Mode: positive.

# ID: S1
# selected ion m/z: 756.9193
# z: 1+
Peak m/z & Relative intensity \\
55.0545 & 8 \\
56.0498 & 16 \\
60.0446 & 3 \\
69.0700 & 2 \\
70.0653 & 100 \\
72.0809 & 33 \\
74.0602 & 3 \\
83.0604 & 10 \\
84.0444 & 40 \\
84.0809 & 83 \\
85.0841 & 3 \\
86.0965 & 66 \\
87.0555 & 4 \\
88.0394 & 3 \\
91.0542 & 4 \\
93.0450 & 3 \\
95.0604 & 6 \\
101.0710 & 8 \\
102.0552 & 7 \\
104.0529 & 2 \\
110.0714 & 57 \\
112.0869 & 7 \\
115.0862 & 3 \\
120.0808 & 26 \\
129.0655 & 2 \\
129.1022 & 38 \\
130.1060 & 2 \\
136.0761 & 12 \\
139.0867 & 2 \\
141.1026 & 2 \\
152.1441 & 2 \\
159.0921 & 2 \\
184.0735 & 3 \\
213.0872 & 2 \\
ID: Small ions: 136.0761 C8H10NO+, 129.1022 C6H13N2O+, 120.0808 C8H10N+, 112.0869 C5H10N3+, 110.0714 C5H8N3+, 102.0552 C4H8NO2+, 101.0710 C4H9N2O+, 95.0604 C5H7N2+, 86.0965 C5H12N+, 84.0809 C5H10N+, 84.0444 C4H6NO+, 83.0604 C4H7N2+, 72.0809 C4H10N+, 70.0653 C4H8N+, 56.0498 C3H6N+, 55.0545 C4H7+. Commonly read as 120.0808 (phenylalanine immonium), 110.0714 (histidine immonium), 84.0809 (lysine or pipecolate immonium), though other structures fit. No formula scored well. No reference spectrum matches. Eluted at 366 s.

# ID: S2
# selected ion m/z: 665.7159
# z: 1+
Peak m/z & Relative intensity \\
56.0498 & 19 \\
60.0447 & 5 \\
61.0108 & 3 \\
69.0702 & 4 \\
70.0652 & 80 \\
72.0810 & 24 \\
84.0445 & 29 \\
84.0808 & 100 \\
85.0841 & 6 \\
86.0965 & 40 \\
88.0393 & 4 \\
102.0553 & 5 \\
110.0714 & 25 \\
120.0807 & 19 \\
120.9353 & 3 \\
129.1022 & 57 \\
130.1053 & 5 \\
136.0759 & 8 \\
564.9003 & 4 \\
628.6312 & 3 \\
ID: Small ions: 136.0759 C8H10NO+, 129.1022 C6H13N2O+, 120.0807 C8H10N+, 110.0714 C5H8N3+, 102.0553 C4H8NO2+, 86.0965 C5H12N+, 84.0808 C5H10N+, 84.0445 C4H6NO+, 72.0810 C4H10N+, 70.0652 C4H8N+, 56.0498 C3H6N+. Commonly read as 120.0807 (phenylalanine immonium), 110.0714 (histidine immonium), 86.0965 (leucine or isoleucine immonium), though other structures fit. No formula scored well. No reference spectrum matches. Eluted at 373 s.

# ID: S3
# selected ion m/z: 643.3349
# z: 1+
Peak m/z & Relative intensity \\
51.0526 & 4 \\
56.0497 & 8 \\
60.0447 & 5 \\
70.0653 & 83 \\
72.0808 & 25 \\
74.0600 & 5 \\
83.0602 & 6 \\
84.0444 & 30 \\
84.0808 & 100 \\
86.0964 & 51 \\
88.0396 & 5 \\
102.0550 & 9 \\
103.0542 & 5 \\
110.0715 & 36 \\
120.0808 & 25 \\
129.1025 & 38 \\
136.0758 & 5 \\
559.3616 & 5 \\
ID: Small ions: 136.0758 C8H10NO+, 129.1025 C6H13N2O+, 120.0808 C8H10N+, 110.0715 C5H8N3+, 102.0550 C4H8NO2+, 88.0396 C3H6NO2+, 86.0964 C5H12N+, 84.0808 C5H10N+, 84.0444 C4H6NO+, 83.0602 C4H7N2+, 74.0600 C3H8NO+, 72.0808 C4H10N+, 70.0653 C4H8N+, 56.0497 C3H6N+. Commonly read as 120.0808 (phenylalanine immonium), 110.0715 (histidine immonium), 86.0964 (leucine or isoleucine immonium), though other structures fit. No formula scored well. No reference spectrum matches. Eluted at 375 s.

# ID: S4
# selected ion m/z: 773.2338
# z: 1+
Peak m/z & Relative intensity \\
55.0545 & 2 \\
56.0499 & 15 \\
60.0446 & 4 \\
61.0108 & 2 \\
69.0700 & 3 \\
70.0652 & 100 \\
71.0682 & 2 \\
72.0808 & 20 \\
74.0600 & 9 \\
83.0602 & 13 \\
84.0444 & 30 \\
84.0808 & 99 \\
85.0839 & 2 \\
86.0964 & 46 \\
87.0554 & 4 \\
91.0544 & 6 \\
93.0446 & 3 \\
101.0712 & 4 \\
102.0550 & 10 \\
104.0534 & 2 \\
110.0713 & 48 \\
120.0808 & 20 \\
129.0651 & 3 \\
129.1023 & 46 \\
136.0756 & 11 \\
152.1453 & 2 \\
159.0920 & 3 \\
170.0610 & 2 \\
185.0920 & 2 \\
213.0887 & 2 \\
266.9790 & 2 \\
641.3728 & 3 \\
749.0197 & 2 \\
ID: Small ions: 136.0756 C8H10NO+, 129.1023 C6H13N2O+, 120.0808 C8H10N+, 110.0713 C5H8N3+, 102.0550 C4H8NO2+, 91.0544 C7H7+, 86.0964 C5H12N+, 84.0808 C5H10N+, 84.0444 C4H6NO+, 83.0602 C4H7N2+, 74.0600 C3H8NO+, 72.0808 C4H10N+, 70.0652 C4H8N+, 56.0499 C3H6N+. Commonly read as 120.0808 (phenylalanine immonium), 110.0713 (histidine immonium), 86.0964 (leucine or isoleucine immonium), though other structures fit. No formula scored well. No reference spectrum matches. Eluted at 375 s.

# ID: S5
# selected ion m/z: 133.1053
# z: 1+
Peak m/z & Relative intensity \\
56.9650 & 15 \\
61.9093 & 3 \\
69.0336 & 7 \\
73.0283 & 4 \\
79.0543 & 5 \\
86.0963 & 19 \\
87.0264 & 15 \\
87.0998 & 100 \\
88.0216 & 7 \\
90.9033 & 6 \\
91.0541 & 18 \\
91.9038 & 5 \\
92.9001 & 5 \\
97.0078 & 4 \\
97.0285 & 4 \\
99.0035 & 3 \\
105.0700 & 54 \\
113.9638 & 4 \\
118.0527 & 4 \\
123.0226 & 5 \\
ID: Composition C6H14NO2+; not identified further. The selected precursor is its M+1 isotope peak. Eluted at 445 s.

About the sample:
Organism: Mus musculus
MS platform: Q Exactive
Health: Chagas disease
Method: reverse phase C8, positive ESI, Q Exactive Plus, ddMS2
Treatment: Trypanosoma cruzi infection
Material: large intestine tissue
Setting: 2.5 cm from anus
Time: 89 days post infection
Data set: Mice GIMap Large-Intestine Positive
Repository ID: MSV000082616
